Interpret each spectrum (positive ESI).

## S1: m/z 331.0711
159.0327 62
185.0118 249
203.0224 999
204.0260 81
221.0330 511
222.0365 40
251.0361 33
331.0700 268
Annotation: Formula candidates: C11H15N4O6S+ 0.08. Retention time: 0.8 min.

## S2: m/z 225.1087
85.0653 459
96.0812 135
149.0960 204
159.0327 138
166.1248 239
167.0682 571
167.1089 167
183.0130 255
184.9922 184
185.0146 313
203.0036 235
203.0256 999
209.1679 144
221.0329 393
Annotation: By mass alone: 85.0653 C5H9O+. Retention time: 0.8 min.

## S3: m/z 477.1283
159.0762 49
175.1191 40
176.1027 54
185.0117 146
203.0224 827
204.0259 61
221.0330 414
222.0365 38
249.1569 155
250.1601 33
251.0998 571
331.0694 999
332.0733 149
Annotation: Likely metal adduct ion. A better scan would help confirm this. Retention time: 0.8 min.

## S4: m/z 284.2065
89.0602 589 C4H9O2+ (C8H21NO4 lost)
90.0635 33
133.0859 520
134.0893 39
151.0964 52 C6H15O4+ (C6H15NO2 lost)
177.1120 87
195.1228 36
239.1486 999 C10H23O6+ (C2H7N lost)
240.1519 134
Annotation: Tentatively 3,6,9,12,15-Pentaoxaheptadecan-1-ol, CCOCCOCCOCCOCCOCCO (C12H26O6, [M+NH4]+). Class: Organooxygen compounds. Retention time: 0.8 min.
Ranked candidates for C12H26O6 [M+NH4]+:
  3,6,9,12,15-Pentaoxaheptadecan-1-ol, CCOCCOCCOCCOCCOCCO (0.55)
  other (0.45)

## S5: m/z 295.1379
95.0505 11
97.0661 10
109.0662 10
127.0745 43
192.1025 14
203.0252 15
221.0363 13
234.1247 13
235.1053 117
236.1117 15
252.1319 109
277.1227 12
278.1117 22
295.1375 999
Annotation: Mass differences fit NH3 to 278.1117, HNCO to 252.1319. Retention time: 0.9 min.

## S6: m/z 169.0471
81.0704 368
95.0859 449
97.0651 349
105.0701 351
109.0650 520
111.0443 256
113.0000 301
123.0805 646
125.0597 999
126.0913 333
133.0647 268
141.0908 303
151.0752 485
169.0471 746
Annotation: Likely formula C6H10O4 ([M+Na]+, ion C6H10NaO4+). Much of the strong signal is not assigned to this ion. Retention time: 0.9 min.

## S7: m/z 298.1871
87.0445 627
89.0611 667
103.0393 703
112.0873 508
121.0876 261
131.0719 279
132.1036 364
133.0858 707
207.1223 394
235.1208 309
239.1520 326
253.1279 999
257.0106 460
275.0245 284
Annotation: Tentative composition C12H28NO7+. A better scan would help confirm this. Retention time: 0.9 min.

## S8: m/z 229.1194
84.0448 87 C4H6NO+ (C6H11NO3 lost)
97.0651 77 C6H9O+ (C4H8N2O3 lost)
118.0864 81 C5H12NO2+ (C5H5NO2 lost)
123.0805 112
125.0597 224 C7H9O2+ (C3H8N2O2 lost)
133.0647 96 C9H9O+ (CH8N2O3 lost)
150.0911 113 C9H12NO+ (CH5NO3 lost)
151.0752 697 C9H11O2+ (CH6N2O2 lost)
152.0788 77
167.0701 164 C9H11O3+ (CH6N2O lost)
168.1041 118
169.0857 999 C9H13O3+ (CH4N2O lost)
170.0892 125
183.1129 144 C9H15N2O2+ (CH2O2 lost)
Annotation: Likely formula C10H16N2O4 ([M+H]+, ion C10H17N2O4+). Retention time: 0.9 min.

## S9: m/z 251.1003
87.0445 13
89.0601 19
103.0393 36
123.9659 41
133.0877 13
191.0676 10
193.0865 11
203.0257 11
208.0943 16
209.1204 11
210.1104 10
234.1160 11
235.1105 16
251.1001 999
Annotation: Tentative composition C10H16N2NaO4+. A better scan would help confirm this. Retention time: 0.9 min.

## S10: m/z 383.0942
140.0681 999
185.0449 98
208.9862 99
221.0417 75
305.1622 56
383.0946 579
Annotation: Composition C15H20NaO10+; not identified further. Much of the strong signal is not assigned to this ion. Retention time: 0.9 min.

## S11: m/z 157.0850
93.0703 53 C7H9+ (CH2O2 + H2O lost)
95.0860 51 C7H11+ (CH2O3 lost)
97.0288 52 C5H5O2+ (C3H8O lost)
97.0651 999 C6H9O+ (C2H4O2 lost)
98.0685 85
99.0444 50 C5H7O2+ (C3H6O lost)
106.9922 63
111.0807 224 C7H11O+ (CH2O2 lost)
112.0759 52
125.0026 142
128.9508 75
139.0752 252 C8H11O2+ (H2O lost)
146.9612 49
157.0851 197 C8H13O3+ precursor
Annotation: Tentative composition C8H13O3+. A better scan would help confirm this. Retention time: 0.9 min.
Ranked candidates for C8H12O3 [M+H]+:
  6-(2-oxopropyl)oxan-2-one, CC(=O)CC1CCCC(=O)O1 (0.09)
  5-butanoyloxolan-2-one, CCCC(=O)C1CCC(=O)O1 (0.05)
  other (0.86)

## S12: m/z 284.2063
89.0602 523 C4H9O2+ (C8H21NO4 lost)
133.0859 506
134.0893 40
151.0964 47 C6H15O4+ (C6H15NO2 lost)
177.1119 83
195.1225 37
239.1486 999 C10H23O6+ (C2H7N lost)
240.1519 136
Annotation: Tentatively 3,6,9,12,15-Pentaoxaheptadecan-1-ol, CCOCCOCCOCCOCCOCCO (C12H26O6, [M+NH4]+). Retention time: 0.9 min.
Ranked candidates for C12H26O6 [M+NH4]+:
  3,6,9,12,15-Pentaoxaheptadecan-1-ol, CCOCCOCCOCCOCCOCCO (0.55)
  other (0.45)

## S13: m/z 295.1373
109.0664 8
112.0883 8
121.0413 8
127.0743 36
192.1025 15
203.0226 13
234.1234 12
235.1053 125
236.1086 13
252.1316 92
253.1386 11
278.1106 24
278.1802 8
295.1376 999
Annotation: Mass differences fit NH3 to 278.1106, HNCO to 252.1316. Retention time: 0.9 min.

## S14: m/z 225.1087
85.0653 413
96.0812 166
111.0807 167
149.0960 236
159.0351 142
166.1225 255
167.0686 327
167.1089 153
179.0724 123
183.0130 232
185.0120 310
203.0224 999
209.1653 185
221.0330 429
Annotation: By mass alone: 111.0807 C7H11O+, 85.0653 C5H9O+. Retention time: 1.0 min.

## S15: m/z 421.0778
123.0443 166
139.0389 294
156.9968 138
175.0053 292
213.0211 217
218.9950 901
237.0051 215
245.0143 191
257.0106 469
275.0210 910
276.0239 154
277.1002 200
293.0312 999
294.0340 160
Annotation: Mass differences fit C6H10O4 to 275.0210. By mass alone: 139.0389 C7H7O3+, 123.0443 C7H7O2+. Retention time: 1.0 min.

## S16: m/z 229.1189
84.0449 100 C4H6NO+ (C6H11NO3 lost)
97.0651 74 C6H9O+ (C4H8N2O3 lost)
105.0701 70 C8H9+ (C2H8N2O4 lost)
118.0864 92 C5H12NO2+ (C5H5NO2 lost)
123.0805 104
125.0597 198 C7H9O2+ (C3H8N2O2 lost)
133.0648 112 C9H9O+ (CH8N2O3 lost)
150.0912 146 C9H12NO+ (CH5NO3 lost)
151.0753 668 C9H11O2+ (CH6N2O2 lost)
152.0789 75
168.1017 133 C9H14NO2+ (CH3NO2 lost)
169.0858 999 C9H13O3+ (CH4N2O lost)
170.0893 130
183.1129 156 C9H15N2O2+ (CH2O2 lost)
Annotation: Likely formula C10H16N2O4 ([M+H]+, ion C10H17N2O4+). A better scan would help confirm this. Retention time: 1.0 min.

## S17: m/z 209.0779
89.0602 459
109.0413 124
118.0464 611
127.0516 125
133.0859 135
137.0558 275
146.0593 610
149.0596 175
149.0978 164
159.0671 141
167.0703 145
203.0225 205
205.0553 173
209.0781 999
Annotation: By mass alone: 89.0602 C4H9O2+. Often a marker: 89.0602 (polyethylene glycol unit); isomers are possible. Retention time: 1.0 min.

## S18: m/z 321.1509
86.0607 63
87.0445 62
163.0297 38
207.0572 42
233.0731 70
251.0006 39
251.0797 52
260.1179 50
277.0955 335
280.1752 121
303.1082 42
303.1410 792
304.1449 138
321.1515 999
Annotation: Mass differences fit H2O to 303.1410. By mass alone: 87.0445 C4H7O2+, 86.0607 C4H8NO+. Retention time: 1.0 min.

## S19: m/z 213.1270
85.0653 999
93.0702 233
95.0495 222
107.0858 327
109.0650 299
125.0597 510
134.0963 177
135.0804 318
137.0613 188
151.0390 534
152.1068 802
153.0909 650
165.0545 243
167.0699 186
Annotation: Tentative composition C15H17O+. Much of the strong signal is not assigned to this ion. Retention time: 1.0 min.

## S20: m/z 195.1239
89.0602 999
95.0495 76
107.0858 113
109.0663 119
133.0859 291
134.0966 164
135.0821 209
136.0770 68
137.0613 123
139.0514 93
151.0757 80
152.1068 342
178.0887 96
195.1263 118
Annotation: By mass alone: 134.0966 C9H12N+, 89.0602 C4H9O2+. Often a marker: 89.0602 (polyethylene glycol unit); isomers are possible. Retention time: 1.0 min.

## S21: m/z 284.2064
89.0601 564 C4H9O2+ (C8H21NO4 lost)
90.0633 30
133.0858 498
134.0892 36
151.0962 45 C6H15O4+ (C6H15NO2 lost)
177.1118 83
195.1224 37
239.1485 999 C10H23O6+ (C2H7N lost)
240.1518 143
Annotation: Tentatively 3,6,9,12,15-Pentaoxaheptadecan-1-ol, CCOCCOCCOCCOCCOCCO (C12H26O6, [M+NH4]+). Retention time: 1.0 min.
Ranked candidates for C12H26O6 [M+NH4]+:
  3,6,9,12,15-Pentaoxaheptadecan-1-ol, CCOCCOCCOCCOCCOCCO (0.55)
  other (0.45)

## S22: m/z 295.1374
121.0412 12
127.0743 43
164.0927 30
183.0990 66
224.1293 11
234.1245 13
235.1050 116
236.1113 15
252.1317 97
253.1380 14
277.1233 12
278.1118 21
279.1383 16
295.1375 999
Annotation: Mass differences fit NH3 to 278.1118, HNCO to 252.1317. Formula candidates: C11H20N4NaO4+ 0.12. Retention time: 1.0 min.

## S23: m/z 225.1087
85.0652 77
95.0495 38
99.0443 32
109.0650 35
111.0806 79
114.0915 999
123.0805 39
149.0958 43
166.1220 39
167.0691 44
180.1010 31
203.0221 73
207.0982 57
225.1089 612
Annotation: Tentative composition C10H18NaO4+. Much of the strong signal is not assigned to this ion. Retention time: 1.0 min.

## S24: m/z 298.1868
87.0445 490 C4H7O2+
89.0601 671 C4H9O2+
95.0495 225 C6H7O+
103.0393 665 C4H7O3+ (C8H21NO4 lost)
114.0915 935
131.0721 264
133.0875 669
207.1257 320 C12H17NO2+•
235.1210 270
239.1284 359
239.1521 346
253.1278 999 C10H21O7+ (C2H7N lost)
277.0589 228
281.1425 250
Annotation: Tentative composition C12H28NO7+. A better scan would help confirm this. Retention time: 1.0 min.

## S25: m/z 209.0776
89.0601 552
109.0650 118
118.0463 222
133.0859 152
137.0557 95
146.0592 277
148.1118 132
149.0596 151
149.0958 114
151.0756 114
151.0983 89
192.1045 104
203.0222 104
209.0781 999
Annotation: By mass alone: 109.0650 C7H9O+, 89.0601 C4H9O2+. Often a marker: 89.0601 (polyethylene glycol unit); isomers are possible. Retention time: 1.1 min.

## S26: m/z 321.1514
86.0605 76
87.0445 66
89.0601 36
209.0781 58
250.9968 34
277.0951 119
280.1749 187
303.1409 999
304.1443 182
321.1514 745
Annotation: Mass differences fit H2O to 303.1409. By mass alone: 87.0445 C4H7O2+, 86.0605 C4H8NO+. Formula candidates: C18H25O3S+ 0.19. Retention time: 1.1 min.

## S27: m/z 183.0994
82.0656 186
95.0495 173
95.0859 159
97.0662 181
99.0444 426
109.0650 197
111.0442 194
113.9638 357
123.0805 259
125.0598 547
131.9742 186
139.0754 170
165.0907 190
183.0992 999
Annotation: By mass alone: 125.0598 C7H9O2+, 111.0442 C6H7O2+, 109.0650 C7H9O+. Retention time: 1.1 min.

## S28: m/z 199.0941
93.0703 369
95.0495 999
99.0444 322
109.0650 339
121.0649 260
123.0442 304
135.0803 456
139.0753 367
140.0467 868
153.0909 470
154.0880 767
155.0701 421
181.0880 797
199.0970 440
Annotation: Tentative composition C8H16NaO4+. Another ion of the same compound would help confirm this. Retention time: 1.1 min.

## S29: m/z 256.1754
89.0602 999 C4H9O2+ (*CCOCCO)
95.0495 112 C6H7O+ (C4H19NO5 lost)
99.0445 106 C5H7O2+ (C5H19NO4 lost)
109.0650 140 C7H9O+ (C3H17NO5 lost)
111.0806 144 C7H11O+ (C3H15NO5 lost)
133.0859 749
140.0685 123
166.0887 87
177.1121 117 C8H17O4+ (*CCOCCOCCOCCO)
184.0995 133
196.1328 158
239.1281 113
239.1486 864 C10H23O6+ (NH3 lost)
240.1580 97
Annotation: Likely pentaethylene glycol, OCCOCCOCCOCCOCCO (C10H22O6, [M+NH4]+). Retention time: 1.1 min.
Ranked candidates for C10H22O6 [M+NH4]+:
  pentaethylene glycol, OCCOCCOCCOCCOCCO (0.78)
  other (0.22)

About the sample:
Source given for the study: environmental samples
Mass spectrometer: Q Exactive
Study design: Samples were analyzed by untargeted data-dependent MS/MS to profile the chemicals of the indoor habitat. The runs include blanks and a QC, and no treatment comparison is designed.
This injection: material: surface swab; extract: 50% ethanol swab; setting: roommates apartment
Dataset: MS Human Habitat Group 4
